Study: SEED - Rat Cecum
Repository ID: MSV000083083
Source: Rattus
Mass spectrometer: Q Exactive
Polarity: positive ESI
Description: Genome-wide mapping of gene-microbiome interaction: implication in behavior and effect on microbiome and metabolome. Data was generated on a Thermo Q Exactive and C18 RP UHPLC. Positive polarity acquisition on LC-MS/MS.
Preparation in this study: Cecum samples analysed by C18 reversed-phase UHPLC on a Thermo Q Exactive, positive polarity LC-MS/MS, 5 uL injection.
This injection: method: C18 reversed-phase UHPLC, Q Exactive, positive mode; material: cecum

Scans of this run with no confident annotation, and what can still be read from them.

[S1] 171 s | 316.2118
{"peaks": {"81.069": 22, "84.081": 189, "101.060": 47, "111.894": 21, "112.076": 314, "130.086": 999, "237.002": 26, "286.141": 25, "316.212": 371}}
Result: C16H30NO5+; most likely C16H29NO5 as [M+H]+. No structure assigned.
Annotated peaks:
- m/z 316.212 C16H30NO5+ (precursor)
- m/z 130.086 C6H12NO2+
- m/z 112.076 C6H10NO+
- m/z 101.060 C5H9O2+
- m/z 84.081 C5H10N+

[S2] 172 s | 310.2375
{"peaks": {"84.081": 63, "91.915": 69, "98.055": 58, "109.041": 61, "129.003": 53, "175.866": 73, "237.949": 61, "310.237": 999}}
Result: Best ion formula, uncertain: C18H32NO3+. A better scan would help confirm this.

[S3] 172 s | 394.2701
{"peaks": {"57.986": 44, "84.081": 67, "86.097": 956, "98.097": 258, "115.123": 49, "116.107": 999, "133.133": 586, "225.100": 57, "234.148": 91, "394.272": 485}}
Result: Low-mass fragments fit 133.133 C6H17N2O+, 116.107 C6H14NO+, 98.097 C6H12N+, 86.097 C5H12N+, 84.081 C5H10N+. Candidate ion formulas, none certain: C21H36N3O4+ 0.48. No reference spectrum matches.

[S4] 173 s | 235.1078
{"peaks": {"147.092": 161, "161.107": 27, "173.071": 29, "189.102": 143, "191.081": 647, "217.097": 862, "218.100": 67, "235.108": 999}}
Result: Tentatively 4-(2-hydroxyethyl)-6,7-dimethyl-1H-quinoxaline-2,3-dione, Cc1cc2[nH]c(=O)c(=O)n(CCO)c2cc1C (C12H14N2O3, [M+H]+).
Annotated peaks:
- m/z 235.108 C12H15N2O3+ (precursor)
- m/z 217.097 C12H13N2O2+ (H2O lost)
- m/z 191.081 C10H11N2O2+ (C2H4O lost)
- m/z 189.102 C11H13N2O+ (CH2O2 lost)
- m/z 147.092 C9H11N2+ (C3H4O3 lost)
Possible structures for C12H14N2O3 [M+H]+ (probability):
- 4-(2-hydroxyethyl)-6,7-dimethyl-1H-quinoxaline-2,3-dione, Cc1cc2[nH]c(=O)c(=O)n(CCO)c2cc1C: 0.56
- other: 0.44

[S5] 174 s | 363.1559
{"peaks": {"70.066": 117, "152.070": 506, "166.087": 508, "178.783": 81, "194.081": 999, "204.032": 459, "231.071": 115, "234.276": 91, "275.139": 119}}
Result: Best ion formula, uncertain: C18H23N2O6+.
Annotated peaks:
- m/z 275.139 C15H19N2O3+ (C3H4O3 lost)
- m/z 194.081 C10H12NO3+
- m/z 166.087 C9H12NO2+
- m/z 152.070 C8H10NO2+
- m/z 70.066 C4H8N+

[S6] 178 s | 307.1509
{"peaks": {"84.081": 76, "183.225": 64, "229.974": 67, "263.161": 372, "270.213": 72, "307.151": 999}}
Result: Neutral losses: CO2 to 263.161. Low-mass fragments fit 84.081 C5H10N+. No formula scored well. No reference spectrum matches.

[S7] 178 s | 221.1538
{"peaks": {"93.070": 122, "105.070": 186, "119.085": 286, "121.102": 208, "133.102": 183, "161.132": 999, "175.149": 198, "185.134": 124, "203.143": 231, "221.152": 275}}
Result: C14H21O2+; most likely C14H20O2 as [M+H]+. No structure assigned.
Annotated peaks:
- m/z 221.152 C14H21O2+ (precursor)
- m/z 203.143 C14H19O+ (H2O lost)
- m/z 161.132 C12H17+ (C2H4O2 lost)
- m/z 133.102 C10H13+ (C4H8O2 lost)
- m/z 121.102 C9H13+
- m/z 119.085 C9H11+
- m/z 105.070 C8H9+
- m/z 93.070 C7H9+

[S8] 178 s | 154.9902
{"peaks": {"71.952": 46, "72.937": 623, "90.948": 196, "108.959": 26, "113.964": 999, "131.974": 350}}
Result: Likely inorganic or metal-containing ion.

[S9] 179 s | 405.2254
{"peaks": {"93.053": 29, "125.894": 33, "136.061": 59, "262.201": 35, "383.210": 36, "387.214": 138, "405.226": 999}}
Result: Ion formula C21H34NaO6+; adduct and structure open. A better scan would help confirm this.

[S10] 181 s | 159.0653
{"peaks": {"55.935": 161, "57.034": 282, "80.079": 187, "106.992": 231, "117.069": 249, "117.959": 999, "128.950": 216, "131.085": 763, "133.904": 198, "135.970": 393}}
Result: Best ion formula, uncertain: C7H11O4+. A better scan would help confirm this.

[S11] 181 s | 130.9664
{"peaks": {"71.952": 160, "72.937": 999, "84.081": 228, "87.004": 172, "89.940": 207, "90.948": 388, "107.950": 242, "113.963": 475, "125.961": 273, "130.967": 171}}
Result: Likely inorganic or metal-containing ion.

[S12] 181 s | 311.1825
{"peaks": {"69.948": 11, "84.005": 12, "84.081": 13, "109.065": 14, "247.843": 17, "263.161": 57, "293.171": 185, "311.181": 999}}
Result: Best ion formula, uncertain: C15H28NaO5+.
Annotated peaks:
- m/z 311.181 C15H28NaO5+ (precursor)
- m/z 293.171 C15H26NaO4+ (H2O lost)
- m/z 263.161 C14H24NaO3+ (CH4O2 lost)
- m/z 109.065 C7H9O+

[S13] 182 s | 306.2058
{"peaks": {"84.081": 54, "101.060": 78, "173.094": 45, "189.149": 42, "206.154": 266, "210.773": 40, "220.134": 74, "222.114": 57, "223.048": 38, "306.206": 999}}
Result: C18H28NO3+; most likely C18H27NO3 as [M+H]+. No structure assigned.
Annotated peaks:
- m/z 306.206 C18H28NO3+ (precursor)
- m/z 206.154 C13H20NO+
- m/z 101.060 C5H9O2+
- m/z 84.081 C5H10N+
Possible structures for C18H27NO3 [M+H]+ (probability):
- CC(C)(C)OC(=O)N1CCCCC1C12CCC=C1C=CCO2: 0.09
- CC(C)(C)OC(=O)N1CCCCC1C12CCC=CC1=CCO2: 0.06
- other: 0.85

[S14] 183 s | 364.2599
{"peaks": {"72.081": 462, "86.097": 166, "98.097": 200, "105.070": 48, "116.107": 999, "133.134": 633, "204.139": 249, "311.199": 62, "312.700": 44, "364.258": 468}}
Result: C20H34N3O3+; most likely C20H33N3O3 as [M+H]+. No structure assigned.
Annotated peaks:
- m/z 364.258 C20H34N3O3+ (precursor)
- m/z 204.139 C13H18NO+
- m/z 133.134 C6H17N2O+
- m/z 116.107 C6H14NO+
- m/z 105.070 C8H9+
- m/z 98.097 C6H12N+
- m/z 86.097 C5H12N+
- m/z 72.081 C4H10N+

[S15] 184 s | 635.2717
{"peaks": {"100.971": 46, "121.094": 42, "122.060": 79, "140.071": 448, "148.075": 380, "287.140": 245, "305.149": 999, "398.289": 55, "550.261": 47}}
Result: Low-mass fragments fit 140.071 C7H10NO2+, 122.060 C7H8NO+. No formula scored well. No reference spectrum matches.

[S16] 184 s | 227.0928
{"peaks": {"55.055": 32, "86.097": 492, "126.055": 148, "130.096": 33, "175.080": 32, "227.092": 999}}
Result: Low-mass fragments fit 86.097 C5H12N+, 55.055 C4H7+. No formula scored well. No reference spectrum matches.

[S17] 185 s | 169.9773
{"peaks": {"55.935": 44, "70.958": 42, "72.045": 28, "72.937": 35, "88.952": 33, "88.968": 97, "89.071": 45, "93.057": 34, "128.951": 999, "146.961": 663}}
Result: Likely inorganic or metal-containing ion.

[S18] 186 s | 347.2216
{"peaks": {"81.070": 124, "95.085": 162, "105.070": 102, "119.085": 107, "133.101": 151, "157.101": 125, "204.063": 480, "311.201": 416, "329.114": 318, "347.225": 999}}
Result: Neutral losses: 2 H2O to 311.201. Low-mass fragments fit 157.101 C12H13+, 133.101 C10H13+, 119.085 C9H11+, 105.070 C8H9+, 95.085 C7H11+, 81.070 C6H9+. No formula scored well. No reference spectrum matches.

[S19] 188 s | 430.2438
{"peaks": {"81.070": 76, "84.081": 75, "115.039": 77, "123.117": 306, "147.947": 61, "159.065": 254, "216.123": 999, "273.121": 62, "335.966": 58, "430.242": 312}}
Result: [M+H]+ of C21H35NO8, probably COC(=O)CCC(=O)OCCN1C(C)(C)CC(OC(=O)CCC(=O)OC)CC1(C)C.
Annotated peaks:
- m/z 430.242 C21H36NO8+ (precursor)
- m/z 216.123 C10H18NO4+
- m/z 159.065 C7H11O4+
- m/z 123.117 C9H15+
- m/z 115.039 C5H7O3+
- m/z 84.081 C5H10N+ tetrahydropyridinium (piperidine type)
- m/z 81.070 C6H9+
Possible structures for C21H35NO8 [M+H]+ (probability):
- COC(=O)CCC(=O)OCCN1C(C)(C)CC(OC(=O)CCC(=O)OC)CC1(C)C: 0.75
- other: 0.25

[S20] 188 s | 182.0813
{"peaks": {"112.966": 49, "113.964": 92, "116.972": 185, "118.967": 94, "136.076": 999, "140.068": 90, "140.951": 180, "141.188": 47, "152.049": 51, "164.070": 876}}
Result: C9H12NO3+; most likely C9H11NO3 as [M+H]+. No structure assigned.
Annotated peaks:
- m/z 164.070 C9H10NO2+ (H2O lost)
- m/z 136.076 C8H10NO+ (CH2O2 lost)
Possible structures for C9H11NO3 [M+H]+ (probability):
- Tyrosine, NC(Cc1ccc(O)cc1)C(=O)O: 0.13
- other: 0.87

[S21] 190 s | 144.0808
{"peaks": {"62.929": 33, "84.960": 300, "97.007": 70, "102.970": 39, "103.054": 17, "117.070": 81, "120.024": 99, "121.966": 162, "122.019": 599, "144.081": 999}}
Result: Best ion formula, uncertain: C10H10N+. Another ion of the same compound would help confirm this. Much of the strong signal is not assigned to this ion.

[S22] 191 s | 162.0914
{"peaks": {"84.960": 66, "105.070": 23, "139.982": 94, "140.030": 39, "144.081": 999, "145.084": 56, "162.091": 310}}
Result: [M+H]+ of C10H11NO, probably Indole-3-ethanol, OCCc1c[nH]c2ccccc12. Class: Indoles and derivatives.
Annotated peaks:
- m/z 162.091 C10H12NO+ (precursor)
- m/z 144.081 C10H10N+ (H2O lost)
Possible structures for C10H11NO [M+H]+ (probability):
- Indole-3-ethanol, OCCc1c[nH]c2ccccc12: 0.73
- other: 0.27

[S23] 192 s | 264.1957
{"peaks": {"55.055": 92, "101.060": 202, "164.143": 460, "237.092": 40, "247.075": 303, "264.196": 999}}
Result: Best ion formula, uncertain: C16H26NO2+.
Annotated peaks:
- m/z 264.196 C16H26NO2+ (precursor)
- m/z 164.143 C11H18N+
- m/z 101.060 C5H9O2+
- m/z 55.055 C4H7+

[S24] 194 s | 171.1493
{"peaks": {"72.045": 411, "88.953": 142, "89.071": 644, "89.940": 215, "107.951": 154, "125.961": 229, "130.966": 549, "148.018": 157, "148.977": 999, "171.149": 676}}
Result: Best ion formula, uncertain: C9H19N2O+. Much of the strong signal is not assigned to this ion.

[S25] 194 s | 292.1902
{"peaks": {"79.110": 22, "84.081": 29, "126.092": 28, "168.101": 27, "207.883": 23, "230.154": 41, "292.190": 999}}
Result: C17H26NO3+; most likely C17H25NO3 as [M+H]+. No structure assigned.
Annotated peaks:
- m/z 292.190 C17H26NO3+ (precursor)
- m/z 230.154 C15H20NO+ (C2H6O2 lost)
- m/z 168.101 C9H14NO2+
- m/z 126.092 C7H12NO+
- m/z 84.081 C5H10N+

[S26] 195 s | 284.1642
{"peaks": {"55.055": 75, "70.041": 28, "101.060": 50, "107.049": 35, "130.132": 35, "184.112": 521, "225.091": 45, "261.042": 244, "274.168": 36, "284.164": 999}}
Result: C18H22NO2+; most likely C18H22NO2 as [M]+. No structure assigned.
Annotated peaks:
- m/z 284.164 C18H22NO2+ (precursor)
- m/z 225.091 C15H13O2+ (C3H9N lost)
- m/z 184.112 C13H14N+
- m/z 107.049 C7H7O+
- m/z 101.060 C5H9O2+
- m/z 55.055 C4H7+
Possible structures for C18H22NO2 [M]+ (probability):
- Cc1cc(-c2ccccc2)cc(C)[n+]1CCCCC(=O)O (in silico): 0.15
- other: 0.85

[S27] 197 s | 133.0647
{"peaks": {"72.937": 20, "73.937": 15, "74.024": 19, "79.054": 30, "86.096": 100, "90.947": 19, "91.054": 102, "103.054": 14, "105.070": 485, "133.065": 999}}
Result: Neutral losses: CO to 105.070, C2H2O to 91.054. Low-mass fragments fit 105.070 C8H9+, 91.054 C7H7+, 86.096 C5H12N+, 79.054 C6H7+. No formula scored well. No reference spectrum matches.

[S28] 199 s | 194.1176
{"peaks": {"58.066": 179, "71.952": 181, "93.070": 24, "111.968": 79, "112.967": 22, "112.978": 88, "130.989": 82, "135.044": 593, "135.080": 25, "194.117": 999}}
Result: C11H16NO2+; most likely C11H16NO2 as [M]+. No structure assigned.
Annotated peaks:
- m/z 194.117 C11H16NO2+ (precursor)
- m/z 135.080 C9H11O+ (C2H5NO lost)
- m/z 135.044 C8H7O2+ (C3H9N lost)
- m/z 93.070 C7H9+
- m/z 58.066 C3H8N+
Possible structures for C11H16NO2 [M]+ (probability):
- (4-carboxyphenyl)methyl-trimethylazanium, C[N+](C)(C)Cc1ccc(C(=O)O)cc1: 0.48
- (3-carboxyphenyl)methyl-trimethylazanium, C[N+](C)(C)Cc1cccc(C(=O)O)c1: 0.03
- other: 0.49

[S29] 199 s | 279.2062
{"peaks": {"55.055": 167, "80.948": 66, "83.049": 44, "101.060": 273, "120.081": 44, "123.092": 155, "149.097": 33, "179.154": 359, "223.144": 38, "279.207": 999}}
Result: Best ion formula, uncertain: C16H27N2O2+.
Annotated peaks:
- m/z 279.207 C16H27N2O2+ (precursor)
- m/z 223.144 C12H19N2O2+ (C4H8 lost)
- m/z 179.154 C11H19N2+
- m/z 149.097 C10H13O+
- m/z 123.092 C7H11N2+
- m/z 120.081 C8H10N+
- m/z 101.060 C5H9O2+
- m/z 83.049 C5H7O+
- m/z 55.055 C4H7+

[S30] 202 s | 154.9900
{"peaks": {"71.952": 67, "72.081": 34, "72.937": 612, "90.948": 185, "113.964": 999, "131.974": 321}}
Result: Likely inorganic or metal-containing ion.

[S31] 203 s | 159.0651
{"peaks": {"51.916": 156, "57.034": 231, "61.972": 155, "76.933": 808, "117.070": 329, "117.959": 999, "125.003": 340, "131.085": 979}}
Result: Best ion formula, uncertain: C7H11O4+. A better scan would help confirm this.

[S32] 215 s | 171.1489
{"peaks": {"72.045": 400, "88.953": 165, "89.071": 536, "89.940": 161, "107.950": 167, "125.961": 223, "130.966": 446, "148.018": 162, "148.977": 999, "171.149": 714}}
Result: Best ion formula, uncertain: C9H19N2O+. Much of the strong signal is not assigned to this ion.

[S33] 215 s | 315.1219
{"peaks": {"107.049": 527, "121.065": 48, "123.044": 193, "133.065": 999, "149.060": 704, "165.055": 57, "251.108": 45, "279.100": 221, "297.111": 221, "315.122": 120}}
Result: [M+H]+ of C18H18O5; a weak lead is 6-Hydroxyenterolactone, O=C1OCC(Cc2cccc(O)c2)C1Cc1cc(O)ccc1O or something close to it. Class: Furanoid lignans.
Annotated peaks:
- m/z 315.122 C18H19O5+ (precursor)
- m/z 297.111 C18H17O4+ (H2O lost)
- m/z 165.055 C9H9O3+
- m/z 149.060 C9H9O2+
- m/z 133.065 C9H9O+
- m/z 123.044 C7H7O2+
- m/z 121.065 C8H9O+
- m/z 107.049 C7H7O+
Possible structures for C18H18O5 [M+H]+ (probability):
- 5-Hydroxyenterolactone, O=C1OCC(Cc2cccc(O)c2)C1Cc1cc(O)cc(O)c1: 0.26
- 4'-Hydroxyenterolactone, O=C1OCC(Cc2ccc(O)c(O)c2)C1Cc1cccc(O)c1: 0.10
- 4-Hydroxyenterolactone, O=C1OCC(Cc2cccc(O)c2)C1Cc1ccc(O)c(O)c1: 0.08
- 6'-Hydroxyenterolactone, O=C1OCC(Cc2cc(O)ccc2O)C1Cc1cccc(O)c1: 0.04
- 6-Hydroxyenterolactone, O=C1OCC(Cc2cccc(O)c2)C1Cc1cc(O)ccc1O: 0.04
- other: 0.48

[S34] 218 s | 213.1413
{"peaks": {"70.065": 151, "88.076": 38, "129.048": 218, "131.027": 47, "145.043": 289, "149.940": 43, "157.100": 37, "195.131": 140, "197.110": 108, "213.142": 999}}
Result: Likely inorganic or metal-containing ion. A better scan would help confirm this.
